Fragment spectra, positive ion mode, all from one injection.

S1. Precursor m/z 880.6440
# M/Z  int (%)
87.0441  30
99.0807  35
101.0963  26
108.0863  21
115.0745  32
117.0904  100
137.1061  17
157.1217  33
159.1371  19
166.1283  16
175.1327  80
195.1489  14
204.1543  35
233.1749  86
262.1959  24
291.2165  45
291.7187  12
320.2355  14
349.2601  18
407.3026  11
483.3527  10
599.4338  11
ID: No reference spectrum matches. No formula scored well. Low-mass fragments fit 101.0963 C6H13O+, 99.0807 C6H11O+, 87.0441 C4H7O2+. Eluted at 560 s.

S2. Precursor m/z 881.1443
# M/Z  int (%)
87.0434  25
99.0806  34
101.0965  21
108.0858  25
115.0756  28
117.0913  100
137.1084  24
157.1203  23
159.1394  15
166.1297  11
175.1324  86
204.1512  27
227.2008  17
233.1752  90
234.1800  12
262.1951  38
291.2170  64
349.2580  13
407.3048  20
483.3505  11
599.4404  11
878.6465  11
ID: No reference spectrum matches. No formula scored well. Low-mass fragments fit 117.0913 C6H13O2+, 115.0756 C6H11O2+, 101.0965 C6H13O+, 99.0806 C6H11O+, 87.0434 C4H7O2+. Eluted at 559 s.

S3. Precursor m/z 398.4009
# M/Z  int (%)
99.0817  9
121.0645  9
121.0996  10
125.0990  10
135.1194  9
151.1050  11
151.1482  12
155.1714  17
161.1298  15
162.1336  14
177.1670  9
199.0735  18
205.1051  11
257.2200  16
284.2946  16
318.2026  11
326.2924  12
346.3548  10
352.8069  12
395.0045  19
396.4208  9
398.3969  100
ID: Ion formula probably C25H52NO2+. A better scan would help confirm this. Eluted at 554 s.

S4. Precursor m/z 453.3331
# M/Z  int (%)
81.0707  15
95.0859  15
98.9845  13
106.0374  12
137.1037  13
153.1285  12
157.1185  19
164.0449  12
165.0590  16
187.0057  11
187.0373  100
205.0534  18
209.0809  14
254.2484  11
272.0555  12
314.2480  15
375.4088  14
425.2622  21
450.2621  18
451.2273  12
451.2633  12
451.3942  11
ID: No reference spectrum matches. No formula scored well. Low-mass fragments fit 95.0859 C7H11+, 81.0707 C6H9+. Eluted at 554 s.

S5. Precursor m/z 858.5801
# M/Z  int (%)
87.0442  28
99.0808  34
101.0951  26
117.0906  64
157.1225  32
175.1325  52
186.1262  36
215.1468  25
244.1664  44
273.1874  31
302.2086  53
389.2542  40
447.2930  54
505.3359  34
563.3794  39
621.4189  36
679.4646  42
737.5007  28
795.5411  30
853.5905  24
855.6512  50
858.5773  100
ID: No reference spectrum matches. No formula scored well. Low-mass fragments fit 157.1225 C9H17O2+, 99.0808 C6H11O+, 87.0442 C4H7O2+. Eluted at 553 s.

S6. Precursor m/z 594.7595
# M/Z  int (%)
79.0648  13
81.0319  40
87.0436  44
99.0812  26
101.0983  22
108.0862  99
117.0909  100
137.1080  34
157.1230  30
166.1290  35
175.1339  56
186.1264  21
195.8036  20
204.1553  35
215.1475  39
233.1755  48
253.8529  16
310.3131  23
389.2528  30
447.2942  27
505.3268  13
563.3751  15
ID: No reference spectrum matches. No formula scored well. Low-mass fragments fit 157.1230 C9H17O2+, 137.1080 C8H13N2+, 99.0812 C6H11O+, 87.0436 C4H7O2+. Eluted at 560 s.

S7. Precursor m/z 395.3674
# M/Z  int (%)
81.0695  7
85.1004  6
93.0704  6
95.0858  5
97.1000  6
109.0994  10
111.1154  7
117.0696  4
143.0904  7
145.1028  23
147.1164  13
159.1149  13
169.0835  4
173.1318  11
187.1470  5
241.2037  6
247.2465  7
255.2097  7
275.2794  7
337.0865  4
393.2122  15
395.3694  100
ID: Ion formula probably C29H47+. Eluted at 556 s.

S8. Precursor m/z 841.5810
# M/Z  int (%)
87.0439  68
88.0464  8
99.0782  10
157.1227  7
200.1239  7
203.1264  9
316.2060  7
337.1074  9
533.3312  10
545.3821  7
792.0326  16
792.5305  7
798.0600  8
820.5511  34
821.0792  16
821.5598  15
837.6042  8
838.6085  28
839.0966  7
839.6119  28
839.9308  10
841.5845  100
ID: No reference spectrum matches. No formula scored well. Low-mass fragments fit 157.1227 C9H17O2+, 87.0439 C4H7O2+. Eluted at 552 s.

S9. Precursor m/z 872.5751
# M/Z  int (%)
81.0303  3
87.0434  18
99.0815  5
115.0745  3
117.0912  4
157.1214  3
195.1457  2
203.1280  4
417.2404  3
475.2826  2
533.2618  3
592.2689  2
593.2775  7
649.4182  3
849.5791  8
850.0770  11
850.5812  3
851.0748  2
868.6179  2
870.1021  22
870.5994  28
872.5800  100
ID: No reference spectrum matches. No formula scored well. Low-mass fragments fit 117.0912 C6H13O2+, 87.0434 C4H7O2+. Eluted at 560 s.

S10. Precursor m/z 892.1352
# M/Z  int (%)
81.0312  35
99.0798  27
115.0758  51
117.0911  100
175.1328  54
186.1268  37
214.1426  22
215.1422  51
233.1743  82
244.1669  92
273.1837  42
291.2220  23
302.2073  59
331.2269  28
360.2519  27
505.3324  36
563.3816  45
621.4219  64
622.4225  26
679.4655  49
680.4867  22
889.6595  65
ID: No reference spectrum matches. No formula scored well. Low-mass fragments fit 117.0911 C6H13O2+, 115.0758 C6H11O2+. Eluted at 555 s.

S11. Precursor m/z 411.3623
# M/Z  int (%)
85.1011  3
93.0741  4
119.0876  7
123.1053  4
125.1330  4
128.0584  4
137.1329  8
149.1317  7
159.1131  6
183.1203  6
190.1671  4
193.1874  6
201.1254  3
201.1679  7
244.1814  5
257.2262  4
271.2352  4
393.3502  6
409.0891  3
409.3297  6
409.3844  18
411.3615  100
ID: Ion formula probably C29H47O+. Eluted at 550 s.

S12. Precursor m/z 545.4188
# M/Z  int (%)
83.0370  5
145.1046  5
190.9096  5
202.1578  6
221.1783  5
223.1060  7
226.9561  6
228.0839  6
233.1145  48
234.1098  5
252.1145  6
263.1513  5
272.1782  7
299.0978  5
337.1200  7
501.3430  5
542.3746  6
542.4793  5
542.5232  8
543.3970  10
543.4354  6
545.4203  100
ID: Ion formula probably C34H57O5+. A better scan would help confirm this. Eluted at 553 s.

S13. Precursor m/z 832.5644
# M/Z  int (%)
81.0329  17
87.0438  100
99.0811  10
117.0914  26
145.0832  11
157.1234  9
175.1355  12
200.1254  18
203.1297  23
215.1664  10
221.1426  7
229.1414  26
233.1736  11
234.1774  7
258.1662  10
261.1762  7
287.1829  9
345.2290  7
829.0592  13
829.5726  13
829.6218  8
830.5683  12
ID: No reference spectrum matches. No formula scored well. Low-mass fragments fit 117.0914 C6H13O2+, 99.0811 C6H11O+, 87.0438 C4H7O2+. Eluted at 552 s.

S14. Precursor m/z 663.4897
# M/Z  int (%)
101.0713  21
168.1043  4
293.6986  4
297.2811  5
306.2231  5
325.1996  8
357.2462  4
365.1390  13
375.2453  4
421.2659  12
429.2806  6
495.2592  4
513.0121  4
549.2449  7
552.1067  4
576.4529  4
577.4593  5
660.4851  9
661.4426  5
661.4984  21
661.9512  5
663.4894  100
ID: Ion formula probably C36H68N2NaO7+. A better scan would help confirm this. Eluted at 551 s.

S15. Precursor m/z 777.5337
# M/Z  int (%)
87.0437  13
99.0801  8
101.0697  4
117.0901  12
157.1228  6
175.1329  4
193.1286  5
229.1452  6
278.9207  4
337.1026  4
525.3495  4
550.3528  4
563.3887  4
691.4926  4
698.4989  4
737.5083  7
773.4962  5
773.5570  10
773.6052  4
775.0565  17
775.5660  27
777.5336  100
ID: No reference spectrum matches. No formula scored well. Low-mass fragments fit 157.1228 C9H17O2+, 87.0437 C4H7O2+. Eluted at 555 s.

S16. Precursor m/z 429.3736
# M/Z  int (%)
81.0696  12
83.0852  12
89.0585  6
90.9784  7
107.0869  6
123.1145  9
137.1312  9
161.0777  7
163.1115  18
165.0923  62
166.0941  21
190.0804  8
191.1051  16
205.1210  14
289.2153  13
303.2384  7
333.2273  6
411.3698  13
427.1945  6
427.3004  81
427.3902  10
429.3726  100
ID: Ion formula C29H49O2+; adduct and structure open. A better scan would help confirm this. Eluted at 552 s.

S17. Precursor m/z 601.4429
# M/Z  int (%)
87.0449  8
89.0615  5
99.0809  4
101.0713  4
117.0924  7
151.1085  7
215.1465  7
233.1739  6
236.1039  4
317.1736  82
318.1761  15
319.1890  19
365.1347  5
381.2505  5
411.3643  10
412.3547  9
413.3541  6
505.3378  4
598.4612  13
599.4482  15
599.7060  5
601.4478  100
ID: Ion formula probably C37H61O6+. A better scan would help confirm this. Eluted at 553 s.
Annotated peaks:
601.4478: precursor
411.3643: C29H47O+ (C8H14O5 lost)
319.1890: C19H27O4+
317.1736: C19H25O4+
233.1739: C12H25O4+
99.0809: C6H11O+
87.0449: C4H7O2+

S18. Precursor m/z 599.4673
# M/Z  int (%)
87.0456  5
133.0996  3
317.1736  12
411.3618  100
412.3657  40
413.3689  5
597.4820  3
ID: Ion formula probably C38H63O5+. A better scan would help confirm this. Eluted at 550 s.
Annotated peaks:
411.3618: C29H47O+ (C9H16O4 lost)
317.1736: C19H25O4+

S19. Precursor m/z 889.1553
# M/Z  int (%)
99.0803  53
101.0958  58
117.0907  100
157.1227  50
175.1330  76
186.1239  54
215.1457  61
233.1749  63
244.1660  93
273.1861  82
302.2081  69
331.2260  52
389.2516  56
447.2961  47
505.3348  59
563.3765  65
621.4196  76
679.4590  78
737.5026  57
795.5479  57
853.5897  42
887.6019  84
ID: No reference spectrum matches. No formula scored well. Low-mass fragments fit 157.1227 C9H17O2+. Eluted at 561 s.

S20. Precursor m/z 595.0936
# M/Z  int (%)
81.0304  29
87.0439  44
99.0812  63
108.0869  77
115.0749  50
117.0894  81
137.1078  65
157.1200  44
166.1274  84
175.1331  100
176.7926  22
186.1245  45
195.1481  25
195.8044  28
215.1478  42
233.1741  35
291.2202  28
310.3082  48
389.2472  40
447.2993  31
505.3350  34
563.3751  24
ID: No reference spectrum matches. No formula scored well. Low-mass fragments fit 137.1078 C8H13N2+, 99.0812 C6H11O+, 87.0439 C4H7O2+. Eluted at 561 s.

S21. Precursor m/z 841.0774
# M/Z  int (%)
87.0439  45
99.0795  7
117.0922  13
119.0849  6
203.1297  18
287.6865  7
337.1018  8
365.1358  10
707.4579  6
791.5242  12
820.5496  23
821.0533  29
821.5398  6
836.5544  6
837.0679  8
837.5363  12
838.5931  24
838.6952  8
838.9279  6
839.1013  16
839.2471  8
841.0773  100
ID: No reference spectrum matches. No formula scored well. Low-mass fragments fit 119.0849 C9H11+, 87.0439 C4H7O2+. Eluted at 550 s.

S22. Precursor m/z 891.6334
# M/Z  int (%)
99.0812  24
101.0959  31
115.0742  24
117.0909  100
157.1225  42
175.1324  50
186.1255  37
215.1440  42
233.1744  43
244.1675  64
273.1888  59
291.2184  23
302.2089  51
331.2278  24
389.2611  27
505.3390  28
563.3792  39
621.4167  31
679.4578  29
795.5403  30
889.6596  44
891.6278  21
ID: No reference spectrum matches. No formula scored well. Low-mass fragments fit 157.1225 C9H17O2+, 99.0812 C6H11O+. Eluted at 557 s.

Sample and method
Organism or sample type: Homo sapiens
Mass spectrometer: maXis
Preparation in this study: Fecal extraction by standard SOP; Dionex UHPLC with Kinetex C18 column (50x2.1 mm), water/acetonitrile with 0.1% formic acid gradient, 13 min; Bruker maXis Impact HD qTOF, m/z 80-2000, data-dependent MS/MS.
Material: feces
Title: Danone fermentation study
